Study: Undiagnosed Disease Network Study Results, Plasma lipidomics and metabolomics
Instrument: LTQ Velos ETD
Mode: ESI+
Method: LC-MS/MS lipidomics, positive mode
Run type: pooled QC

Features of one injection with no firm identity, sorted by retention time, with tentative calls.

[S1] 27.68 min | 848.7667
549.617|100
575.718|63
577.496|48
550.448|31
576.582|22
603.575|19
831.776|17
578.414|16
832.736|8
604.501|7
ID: Ion formula C53H102NO6+; adduct and structure open. This scan alone may not settle the call.

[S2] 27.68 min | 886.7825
869.783|100 C56H103NO5+•
589.548|41
599.561|30 C37H75O5+
587.568|25
601.528|20
591.637|13
851.787|10
613.550|7
563.543|5
575.537|4
ID: Tentative composition C56H104NO6+. Confidence 0.77.

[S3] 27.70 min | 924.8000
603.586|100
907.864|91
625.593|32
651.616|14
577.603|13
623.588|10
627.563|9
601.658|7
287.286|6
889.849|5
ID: Tentative composition C59H106NO6+. This scan alone may not settle the call.

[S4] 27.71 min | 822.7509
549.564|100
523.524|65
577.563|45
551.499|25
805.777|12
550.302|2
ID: Ion formula C51H100NO6+; adduct and structure open. This scan alone may not settle the call.

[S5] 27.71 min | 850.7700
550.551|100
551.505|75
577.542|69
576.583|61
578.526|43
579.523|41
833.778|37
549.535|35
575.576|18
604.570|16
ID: Tentative composition C53H102NO6+. The selected precursor is its M+2 isotope peak.

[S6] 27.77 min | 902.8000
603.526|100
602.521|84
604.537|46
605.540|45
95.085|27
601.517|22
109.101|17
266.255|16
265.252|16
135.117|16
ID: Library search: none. Formula: undetermined. By mass alone: 135.117 C10H15+, 109.101 C8H13+, 95.085 C7H11+.

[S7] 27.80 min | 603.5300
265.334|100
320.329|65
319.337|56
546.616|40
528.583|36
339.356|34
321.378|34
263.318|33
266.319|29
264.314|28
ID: Ion formula C39H71O4+; adduct and structure open. This scan alone may not settle the call.

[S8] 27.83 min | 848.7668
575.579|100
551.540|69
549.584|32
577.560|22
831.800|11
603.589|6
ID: Ion formula C53H102NO6+; adduct and structure open. This scan alone may not settle the call.

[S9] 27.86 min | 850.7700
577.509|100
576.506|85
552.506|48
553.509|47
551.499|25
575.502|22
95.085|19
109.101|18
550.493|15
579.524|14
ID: Tentative composition C53H102NO6+. The selected precursor is its M+2 isotope peak.

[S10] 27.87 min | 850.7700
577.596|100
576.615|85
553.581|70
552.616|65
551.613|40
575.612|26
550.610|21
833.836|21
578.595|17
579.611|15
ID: Tentative composition C53H102NO6+. The selected precursor is its M+2 isotope peak.

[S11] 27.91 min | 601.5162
601.518|100 precursor
95.085|58 C7H11+
109.101|41 C8H13+
121.101|31 C9H13+
135.117|30 C10H15+
123.117|24 C9H15+
263.236|21 C18H31O+
97.101|18 C7H13+
149.132|17 C11H17+
93.069|16 C7H9+
ID: Tentative composition C39H69O4+. Confidence 0.85.

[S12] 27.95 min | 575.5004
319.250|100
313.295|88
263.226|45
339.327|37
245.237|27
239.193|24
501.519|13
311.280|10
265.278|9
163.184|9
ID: Ion formula C37H67O4+; adduct and structure open. This scan alone may not settle the call.

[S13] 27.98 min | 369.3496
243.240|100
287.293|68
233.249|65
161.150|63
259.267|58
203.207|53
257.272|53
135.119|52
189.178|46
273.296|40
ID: Ion formula C27H45+; adduct and structure open. This scan alone may not settle the call. Much of the strong signal is not assigned to this ion.

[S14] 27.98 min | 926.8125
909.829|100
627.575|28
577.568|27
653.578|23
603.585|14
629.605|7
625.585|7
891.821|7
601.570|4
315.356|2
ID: Ion formula C59H108NO6+; adduct and structure open. This scan alone may not settle the call. Much of the strong signal is not assigned to this ion.

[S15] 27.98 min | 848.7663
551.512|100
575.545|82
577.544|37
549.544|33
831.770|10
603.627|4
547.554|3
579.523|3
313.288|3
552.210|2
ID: Ion formula C53H102NO6+; adduct and structure open. This scan alone may not settle the call.

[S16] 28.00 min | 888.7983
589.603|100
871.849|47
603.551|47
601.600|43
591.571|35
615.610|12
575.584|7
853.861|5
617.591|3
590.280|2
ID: Tentative composition C56H106NO6+.

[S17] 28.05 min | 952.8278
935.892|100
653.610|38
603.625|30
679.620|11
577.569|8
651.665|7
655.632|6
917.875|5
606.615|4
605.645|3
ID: Tentative composition C61H110NO6+. This scan alone may not settle the call. Much of the strong signal is not assigned to this ion.

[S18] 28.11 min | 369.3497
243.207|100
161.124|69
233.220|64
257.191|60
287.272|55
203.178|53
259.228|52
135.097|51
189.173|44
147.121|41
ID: Tentative composition C27H45+. This scan alone may not settle the call. Much of the strong signal is not assigned to this ion.

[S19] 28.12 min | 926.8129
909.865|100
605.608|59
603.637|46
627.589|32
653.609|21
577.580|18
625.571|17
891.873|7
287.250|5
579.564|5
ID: Ion formula C59H108NO6+; adduct and structure open. This scan alone may not settle the call.

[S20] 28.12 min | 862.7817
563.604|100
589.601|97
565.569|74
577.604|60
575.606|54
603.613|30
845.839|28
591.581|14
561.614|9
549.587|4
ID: Ion formula C54H104NO6+; adduct and structure open. This scan alone may not settle the call.

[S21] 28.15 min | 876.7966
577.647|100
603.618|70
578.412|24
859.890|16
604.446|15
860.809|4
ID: Ion formula C55H106NO6+; adduct and structure open. This scan alone may not settle the call.

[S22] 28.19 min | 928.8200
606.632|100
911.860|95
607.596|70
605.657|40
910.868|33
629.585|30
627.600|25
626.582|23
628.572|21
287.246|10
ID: Tentative composition C59H108NO6+. The selected precursor is its M+2 isotope peak.

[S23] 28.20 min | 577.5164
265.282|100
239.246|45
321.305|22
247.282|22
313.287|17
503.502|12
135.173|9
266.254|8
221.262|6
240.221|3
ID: Tentative composition C37H69O4+. This scan alone may not settle the call.

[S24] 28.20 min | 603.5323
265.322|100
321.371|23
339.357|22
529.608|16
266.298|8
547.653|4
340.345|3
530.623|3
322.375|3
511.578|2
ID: Tentative composition C39H71O4+. This scan alone may not settle the call.

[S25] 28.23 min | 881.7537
599.595|100 C38H79O4+
625.621|68
580.620|11
577.635|9
581.630|7
579.594|7
606.673|6
603.632|5
600.582|5
607.690|5
ID: Ion C55H102NaO6+, likely [M+Na]+ of C55H102O6; structure open. Class: Glycerolipids. This scan alone may not settle the call. Confidence 0.91.

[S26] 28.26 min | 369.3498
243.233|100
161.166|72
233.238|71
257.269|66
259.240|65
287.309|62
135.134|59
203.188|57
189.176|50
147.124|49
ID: Ion formula C27H45+; adduct and structure open. This scan alone may not settle the call. Much of the strong signal is not assigned to this ion.

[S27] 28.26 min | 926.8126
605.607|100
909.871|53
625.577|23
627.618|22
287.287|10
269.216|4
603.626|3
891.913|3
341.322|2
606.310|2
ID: Tentative composition C59H108NO6+. Confidence 0.68.

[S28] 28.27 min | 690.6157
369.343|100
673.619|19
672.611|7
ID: Tentative composition C47H80NO2+. Much of the strong signal is not assigned to this ion.

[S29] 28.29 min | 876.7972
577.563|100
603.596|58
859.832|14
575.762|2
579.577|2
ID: Tentative composition C55H106NO6+.

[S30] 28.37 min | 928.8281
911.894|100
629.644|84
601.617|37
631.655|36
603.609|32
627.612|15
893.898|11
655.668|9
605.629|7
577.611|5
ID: Tentative composition C59H110NO6+.
